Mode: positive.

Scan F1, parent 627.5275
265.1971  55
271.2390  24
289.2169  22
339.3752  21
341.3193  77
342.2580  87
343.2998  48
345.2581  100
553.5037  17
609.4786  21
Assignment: The ion is C41H71O4+. This scan alone may not settle the call. It comes off at 2724 s.

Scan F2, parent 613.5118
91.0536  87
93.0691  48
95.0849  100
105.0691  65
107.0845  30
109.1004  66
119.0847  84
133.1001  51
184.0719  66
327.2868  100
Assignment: Fragments with one fitting formula: 133.1001 C10H13+, 119.0847 C9H11+, 109.1004 C8H13+, 107.0845 C8H11+, 105.0691 C8H9+, 95.0849 C7H11+, 93.0691 C7H9+, 91.0536 C7H7+. Ranked ion formulas (unconfirmed): C40H69O4+ 0.42. It comes off at 2725 s.

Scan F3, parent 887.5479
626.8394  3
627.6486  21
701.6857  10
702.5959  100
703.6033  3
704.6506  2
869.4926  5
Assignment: Tentative composition C47H82O13P+. What was isolated is the M+2 isotope of that ion. It comes off at 2729 s.

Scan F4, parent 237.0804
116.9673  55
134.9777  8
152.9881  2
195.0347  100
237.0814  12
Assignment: Likely calcium adduct ion: CaC8H21O3S+. It comes off at 2733 s.

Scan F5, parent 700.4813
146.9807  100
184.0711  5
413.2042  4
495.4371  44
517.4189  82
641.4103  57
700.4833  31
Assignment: Tentatively the lipid PC 28:0 (C36H72NO8P, [M+Na]+). It comes off at 2737 s.
Assigned peaks: m/z 146.9807 C2H5NaO4P+; m/z 517.4189 C31H58NaO4+; m/z 641.4103 C33H63NaO8P+ (C3H9N lost); m/z 700.4833 precursor

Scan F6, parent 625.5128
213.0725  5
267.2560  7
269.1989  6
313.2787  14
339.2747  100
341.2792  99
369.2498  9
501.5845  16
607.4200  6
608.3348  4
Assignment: Tentative composition C41H69O4+. This scan alone may not settle the call. Some main peaks are unassigned, so the spectrum may be mixed. It comes off at 2746 s.

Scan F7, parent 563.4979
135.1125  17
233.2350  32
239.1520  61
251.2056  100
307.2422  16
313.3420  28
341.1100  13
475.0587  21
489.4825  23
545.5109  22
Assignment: The ion is C36H67O4+. This scan alone may not settle the call. Some main peaks are unassigned, so the spectrum may be mixed. It comes off at 2751 s.

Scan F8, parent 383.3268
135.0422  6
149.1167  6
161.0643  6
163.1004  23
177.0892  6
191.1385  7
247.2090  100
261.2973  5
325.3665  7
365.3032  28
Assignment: The ion is C27H43O+. This scan alone may not settle the call. Some main peaks are unassigned, so the spectrum may be mixed. It comes off at 2756 s.

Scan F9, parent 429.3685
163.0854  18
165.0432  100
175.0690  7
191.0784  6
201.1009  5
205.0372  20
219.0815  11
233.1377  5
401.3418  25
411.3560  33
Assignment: The ion is C29H49O2+. This scan alone may not settle the call. Some main peaks are unassigned, so the spectrum may be mixed. It comes off at 2758 s.

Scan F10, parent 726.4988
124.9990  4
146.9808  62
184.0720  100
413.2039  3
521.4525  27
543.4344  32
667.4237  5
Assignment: The ion is C38H74NNaO8P+. Likely class: Glycerophospholipids. This scan alone may not settle the call. It comes off at 2762 s.
Assigned peaks: m/z 146.9808 C2H5NaO4P+; m/z 543.4344 C33H60NaO4+; m/z 667.4237 C35H65NaO8P+ (C3H9N lost)

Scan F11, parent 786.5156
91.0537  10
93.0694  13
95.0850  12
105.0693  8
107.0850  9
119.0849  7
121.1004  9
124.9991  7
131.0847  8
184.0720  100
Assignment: Fragments with one fitting formula: 131.0847 C10H11+, 121.1004 C9H13+, 119.0849 C9H11+, 107.0850 C8H11+, 105.0693 C8H9+, 95.0850 C7H11+, 93.0694 C7H9+, 91.0537 C7H7+. It comes off at 2769 s.

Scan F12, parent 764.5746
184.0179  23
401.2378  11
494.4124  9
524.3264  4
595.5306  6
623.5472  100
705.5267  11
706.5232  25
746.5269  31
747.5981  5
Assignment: Tentative composition C41H83NO9P+. It comes off at 2778 s.
Assigned peaks: m/z 623.5472 C39H76O3P+

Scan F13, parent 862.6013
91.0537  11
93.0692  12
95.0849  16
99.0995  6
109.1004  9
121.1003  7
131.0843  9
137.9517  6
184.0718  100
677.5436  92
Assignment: Fragments with one fitting formula: 131.0843 C10H11+, 121.1003 C9H13+, 109.1004 C8H13+, 95.0849 C7H11+, 93.0692 C7H9+, 91.0537 C7H7+. It comes off at 2779 s.

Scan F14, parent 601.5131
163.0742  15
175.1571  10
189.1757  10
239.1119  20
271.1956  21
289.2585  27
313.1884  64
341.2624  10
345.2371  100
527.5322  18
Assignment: The ion is C39H69O4+. This scan alone may not settle the call. Some main peaks are unassigned, so the spectrum may be mixed. It comes off at 2782 s.

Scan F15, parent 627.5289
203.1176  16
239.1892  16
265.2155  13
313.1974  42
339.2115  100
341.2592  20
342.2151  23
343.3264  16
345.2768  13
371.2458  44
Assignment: The ion is C41H71O4+. This scan alone may not settle the call. It comes off at 2785 s.

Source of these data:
Organism: Mus musculus
Material: lung
Method: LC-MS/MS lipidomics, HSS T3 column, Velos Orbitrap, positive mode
Strain: C57BL/6J
Dataset: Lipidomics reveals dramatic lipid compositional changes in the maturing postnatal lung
